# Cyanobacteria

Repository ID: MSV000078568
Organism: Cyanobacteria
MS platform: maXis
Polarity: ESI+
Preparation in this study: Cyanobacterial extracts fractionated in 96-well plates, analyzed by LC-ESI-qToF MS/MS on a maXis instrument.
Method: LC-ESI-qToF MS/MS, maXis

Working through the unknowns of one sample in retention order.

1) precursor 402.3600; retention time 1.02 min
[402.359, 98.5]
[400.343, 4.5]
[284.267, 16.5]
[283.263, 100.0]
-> Ion formula probably C23H48NO4+. A better scan would help confirm this. Confidence 0.72.
Structure candidates, most likely first: 2-hexadecanoyloxyethyl-bis(2-hydroxyethyl)-methylazanium, CCCCCCCCCCCCCCCC(=O)OCC[N+](C)(CCO)CCO as [M]+, p=31% | 2-[2-[2-(methylamino)ethoxy]ethoxy]ethyl hexadecanoate, CCCCCCCCCCCCCCCC(=O)OCCOCCOCCNC as [M+H]+, p=4% | not listed, p=65%
Peaks: 402.359 = precursor | 283.263 = C18H35O2+ (C5H13NO2 lost)

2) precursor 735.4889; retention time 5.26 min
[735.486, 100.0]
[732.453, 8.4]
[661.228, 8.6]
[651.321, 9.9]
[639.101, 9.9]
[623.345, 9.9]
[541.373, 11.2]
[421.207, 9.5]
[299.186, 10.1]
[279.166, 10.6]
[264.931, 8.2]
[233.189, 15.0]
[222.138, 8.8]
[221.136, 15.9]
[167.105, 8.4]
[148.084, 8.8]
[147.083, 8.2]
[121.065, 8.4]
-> Ion formula probably C38H71O13+.

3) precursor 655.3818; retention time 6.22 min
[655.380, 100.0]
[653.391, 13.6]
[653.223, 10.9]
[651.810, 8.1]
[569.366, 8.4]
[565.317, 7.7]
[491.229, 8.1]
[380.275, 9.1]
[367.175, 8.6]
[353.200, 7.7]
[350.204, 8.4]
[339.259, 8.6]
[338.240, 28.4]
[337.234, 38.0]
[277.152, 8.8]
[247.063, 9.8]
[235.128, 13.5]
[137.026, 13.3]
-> Ion formula probably C33H60KO10+. Another ion of the same compound would help confirm this.

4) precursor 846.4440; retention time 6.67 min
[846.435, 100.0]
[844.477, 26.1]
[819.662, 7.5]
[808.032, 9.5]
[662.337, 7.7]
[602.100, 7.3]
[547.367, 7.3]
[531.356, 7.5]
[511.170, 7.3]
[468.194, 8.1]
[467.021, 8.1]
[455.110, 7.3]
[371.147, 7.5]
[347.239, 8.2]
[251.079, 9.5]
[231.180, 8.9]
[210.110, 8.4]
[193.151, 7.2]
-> C44H65KN5O9+; most likely C44H65N5O9 as [M+K]+. No structure assigned. Class: Peptidomimetics. Another ion of the same compound would help confirm this. Confidence 0.85.
Peaks: 846.435 = precursor | 467.021 = C18H12KN4O9+ | 231.180 = C10H23N4O2+

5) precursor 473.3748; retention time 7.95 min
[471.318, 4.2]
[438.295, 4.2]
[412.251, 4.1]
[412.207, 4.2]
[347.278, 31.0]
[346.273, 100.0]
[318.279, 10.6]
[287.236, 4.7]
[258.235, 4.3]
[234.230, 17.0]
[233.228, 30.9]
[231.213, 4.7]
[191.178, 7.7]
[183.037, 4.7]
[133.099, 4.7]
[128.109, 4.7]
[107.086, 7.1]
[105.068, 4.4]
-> Ion formula probably C29H49N2O3+. Confidence 0.68.
Peaks: 346.273 = C22H36NO2+ (C7H13NO lost) | 318.279 = C21H36NO+ (C8H13NO2 lost) | 233.228 = C17H29+ | 231.213 = C17H27+ | 191.178 = C14H23+ | 133.099 = C10H13+ | 107.086 = C8H11+
